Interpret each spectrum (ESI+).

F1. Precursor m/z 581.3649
• 97.029 — 16 = C5H5O2+
• 110.074 — 15
• 116.068 — 25
• 120.080 — 30 = C8H10N+
• 136.076 — 15 = C8H10NO+
• 148.069 — 12
• 155.084 — 36 = C12H11+
• 159.082 — 13
• 169.132 — 86 = C9H17N2O+
• 183.114 — 13
• 197.129 — 87 = C10H17N2O2+
• 213.092 — 12 = C14H13O2+
• 215.138 — 100 = C10H19N2O3+
• 217.133 — 12 = C13H17N2O+
• 226.122 — 26 = C15H16NO+
• 230.117 — 15 = C14H16NO2+
• 235.085 — 13 = C15H11N2O+
• 244.123 — 13 = C5H18N5O6+
• 261.116 — 12
• 272.158 — 75
• 287.067 — 17
• 294.070 — 16 = C12H12N3O6+
• 310.212 — 23 = C16H28N3O3+
• 320.164 — 16
• 324.191 — 12 = C16H26N3O4+
• 336.171 — 14
• 351.119 — 16 = C16H19N2O7+
• 366.114 — 12 = C15H18N4O7+•
• 367.184 — 12 = C18H27N2O6+
• 367.229 — 24 = C13H31N6O6+
• 368.176 — 12
• 385.236 — 24 = C24H33O4+
• 397.133 — 12
• 449.195 — 14
• 530.128 — 12
• 581.367 — 62 = C28H49N6O7+ precursor
Annotation: Tentative composition C28H49N6O7+. Confidence 0.58. Retention 241 s.
Structure candidates for C28H48N6O7 [M+H]+, most likely first: 0.38 CC(C)CC(NC(=O)C(NC(=O)C1CCCN1)C(C)C)C(=O)NCC(=O)N1CCCC1C(=O)NC(C(=O)O)C(C)C | 0.62 not listed

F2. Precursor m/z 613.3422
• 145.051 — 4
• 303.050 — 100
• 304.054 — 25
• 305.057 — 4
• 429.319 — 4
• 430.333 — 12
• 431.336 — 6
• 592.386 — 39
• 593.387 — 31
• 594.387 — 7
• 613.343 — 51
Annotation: Tentative composition C26H54NaO14+. This ion alone may not settle the call. Retention 244 s.

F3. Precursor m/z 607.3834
• 116.070 — 5 = C5H10NO2+
• 169.134 — 36 = C9H17N2O+
• 197.128 — 75 = C10H17N2O2+
• 198.131 — 7
• 213.124 — 100 = C10H17N2O3+
• 214.126 — 14
• 296.197 — 81 = C15H26N3O3+
• 297.199 — 15
• 303.050 — 28
• 312.192 — 4 = C15H26N3O4+
• 367.271 — 11
• 395.266 — 24
• 396.269 — 7
• 430.332 — 6 = C27H44NO3+
• 592.387 — 18
• 607.385 — 5 = C30H51N6O7+ precursor
Annotation: Tentatively CC(C)C(NC(=O)C1CCCN1)C(=O)NC(C(=O)NC(C(=O)N1CCCC1C(=O)N1CCCC1C(=O)O)C(C)C)C(C)C or a related isomer (C30H50N6O7, [M+H]+). Confidence 0.63. Retention 244 s.
Structure candidates for C30H50N6O7 [M+H]+, most likely first: 0.63 CC(C)C(NC(=O)C1CCCN1)C(=O)NC(C(=O)NC(C(=O)N1CCCC1C(=O)N1CCCC1C(=O)O)C(C)C)C(C)C | 0.04 CC(C)C(N)C(=O)N1CCCC1C(=O)NC(C(=O)NC(C(=O)N1CCCC1C(=O)N1CCCC1C(=O)O)C(C)C)C(C)C (in silico) | 0.33 not listed

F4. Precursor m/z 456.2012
• 116.072 — 8
• 120.079 — 7
• 136.075 — 6 = C8H10NO+
• 138.086 — 4
• 163.041 — 4
• 167.124 — 5
• 169.018 — 5
• 178.077 — 5
• 191.085 — 21 = C15H11+
• 192.090 — 6
• 197.128 — 7
• 203.087 — 6
• 204.098 — 8
• 205.100 — 14 = C16H13+
• 206.103 — 4
• 213.121 — 7
• 215.086 — 18 = C17H11+
• 216.093 — 37 = C17H12+•
• 217.100 — 5 = C17H13+
• 217.134 — 5
• 228.138 — 4 = C15H18NO+
• 229.103 — 8
• 230.106 — 5
• 231.117 — 76 = C18H15+
• 232.118 — 19
• 233.125 — 4
• 234.118 — 5
• 262.160 — 100 = C19H20N+
• 263.161 — 31
• 264.163 — 9
• 276.175 — 16 = C20H22N+
• 277.168 — 5
• 277.176 — 4
• 280.167 — 8
• 281.170 — 5
• 294.182 — 5
Annotation: Tentatively CNCCC=C1c2ccccc2CC(OC2OC(C(=O)O)C(O)C(O)C2O)c2ccccc21 or a related isomer (C25H29NO7, [M+H]+). Confidence 0.64. Retention 239 s.
Structure candidates for C25H29NO7 [M+H]+, most likely first: 0.64 CNCCC=C1c2ccccc2CC(OC2OC(C(=O)O)C(O)C(O)C2O)c2ccccc21 | 0.14 CN(CCC=C1c2ccccc2CC(O)c2ccccc21)C1OC(C(=O)O)C(O)C(O)C1O | 0.22 not listed

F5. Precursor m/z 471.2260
• 102.053 — 8
• 103.054 — 12 = C8H7+
• 110.073 — 8
• 116.071 — 79 = C5H10NO2+
• 120.081 — 100 = C8H10N+
• 121.084 — 11
• 181.098 — 49 = C9H13N2O2+
• 182.098 — 8
• 191.088 — 8
• 197.128 — 18 = C10H17N2O2+
• 205.104 — 14
• 206.078 — 7
• 206.105 — 6
• 207.085 — 8 = C8H15O6+
• 209.092 — 36 = C10H13N2O3+
• 210.096 — 8
• 213.122 — 11 = C10H17N2O3+
• 216.094 — 18 = C17H12+•
• 224.101 — 8 = C10H14N3O3+
• 231.119 — 15
• 251.156 — 7
• 252.134 — 10 = C12H18N3O3+
• 263.139 — 43 = C14H19N2O3+
• 269.118 — 13 = C17H17O3+
• 276.176 — 47
• 277.182 — 14
• 292.117 — 6 = C15H18NO5+
• 294.185 — 24 = C20H24NO+
• 303.054 — 8
• 305.082 — 8
• 354.141 — 9 = C19H20N3O4+
• 360.185 — 7
• 425.178 — 7
• 442.167 — 12
• 469.169 — 7
• 469.206 — 7
Annotation: C24H31N4O6+; most likely C24H30N4O6 as [M+H]+. No structure assigned. This scan alone may not settle the call. Confidence 0.91. Retention 247 s.

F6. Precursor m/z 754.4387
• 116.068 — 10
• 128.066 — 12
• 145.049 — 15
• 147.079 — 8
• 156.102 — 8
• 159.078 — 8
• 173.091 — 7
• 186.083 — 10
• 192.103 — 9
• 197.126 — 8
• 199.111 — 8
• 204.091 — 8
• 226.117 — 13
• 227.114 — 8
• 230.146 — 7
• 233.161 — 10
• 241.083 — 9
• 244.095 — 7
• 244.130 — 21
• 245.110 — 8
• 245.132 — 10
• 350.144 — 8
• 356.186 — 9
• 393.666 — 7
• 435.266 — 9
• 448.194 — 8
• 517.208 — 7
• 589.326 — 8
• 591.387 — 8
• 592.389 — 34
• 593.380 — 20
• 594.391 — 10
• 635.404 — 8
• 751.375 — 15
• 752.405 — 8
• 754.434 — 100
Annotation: Losses from the precursor: C6H10O5 to 592.389. Low-mass fragments fit 156.102 C8H14NO2+. No confident formula. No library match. Retention 244 s.

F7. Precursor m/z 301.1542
• 60.081 — 4 = C3H10N+
• 100.072 — 4
• 116.067 — 12
• 136.087 — 5
• 137.002 — 4
• 148.090 — 4
• 152.033 — 4 = C7H6NO3+
• 157.123 — 5 = C9H17O2+
• 161.074 — 4
• 169.133 — 100 = C9H17N2O+
• 171.151 — 4
• 172.157 — 5
• 174.090 — 4 = C11H12NO+
• 175.085 — 5 = C10H11N2O+
• 181.147 — 4
• 189.065 — 6 = C10H9N2O2+
• 193.109 — 4
• 195.107 — 6
• 197.129 — 69 = C10H17N2O2+
• 202.117 — 4
• 213.118 — 5
• 217.173 — 4
• 218.170 — 5
• 222.230 — 5
• 228.087 — 5
• 230.135 — 5
• 235.072 — 5
• 239.166 — 5
• 240.080 — 4
• 256.135 — 5
• 264.129 — 4
• 268.205 — 7
• 296.198 — 15
• 298.142 — 4
Annotation: Tentative composition C17H21N2O3+. Confidence 0.55. Retention 238 s.

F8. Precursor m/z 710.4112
• 155.082 — 33 = C7H11N2O2+
• 169.134 — 19 = C9H17N2O+
• 181.097 — 12 = C9H13N2O2+
• 185.169 — 8
• 197.128 — 25 = C10H17N2O2+
• 199.108 — 22 = C9H15N2O3+
• 209.092 — 22 = C10H13N2O3+
• 215.140 — 100 = C13H17N3+•
• 216.142 — 10
• 226.154 — 7 = C11H20N3O2+
• 227.104 — 19
• 244.132 — 9 = C15H18NO2+
• 272.161 — 55
• 273.165 — 7
• 280.166 — 33 = C14H22N3O3+
• 281.169 — 7
• 308.163 — 21
• 309.163 — 7
• 310.210 — 7
• 326.172 — 30
• 339.243 — 7 = C22H31N2O+
• 367.244 — 6
• 383.196 — 10
• 385.246 — 39
• 393.252 — 23
• 394.252 — 12 = C17H36N3O7+
• 395.235 — 7 = C24H31N2O3+
• 411.256 — 9
• 421.243 — 19
• 422.248 — 9
• 439.258 — 24 = C26H35N2O4+
• 440.261 — 8
• 478.267 — 19
• 496.281 — 27
• 581.366 — 7
• 710.412 — 51 = C33H56N7O10+ precursor
Annotation: Tentatively CC(C)CC(NC(=O)C(NC(=O)C1CCCN1C(=O)C(N)CCC(=O)O)C(C)C)C(=O)NCC(=O)N1CCCC1C(=O)NC(C(=O)O)C(C)C or a related isomer (C33H55N7O10, [M+H]+). Likely class: Polypeptides. Confidence 0.65. Retention 247 s.
Structure candidates for C33H55N7O10 [M+H]+, most likely first: 0.65 CC(C)CC(NC(=O)C(NC(=O)C1CCCN1C(=O)C(N)CCC(=O)O)C(C)C)C(=O)NCC(=O)N1CCCC1C(=O)NC(C(=O)O)C(C)C | 0.35 not listed

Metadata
Listed for the study as a whole: Homo sapiens, Rattus norvegicus
MS platform: maXis
Preparation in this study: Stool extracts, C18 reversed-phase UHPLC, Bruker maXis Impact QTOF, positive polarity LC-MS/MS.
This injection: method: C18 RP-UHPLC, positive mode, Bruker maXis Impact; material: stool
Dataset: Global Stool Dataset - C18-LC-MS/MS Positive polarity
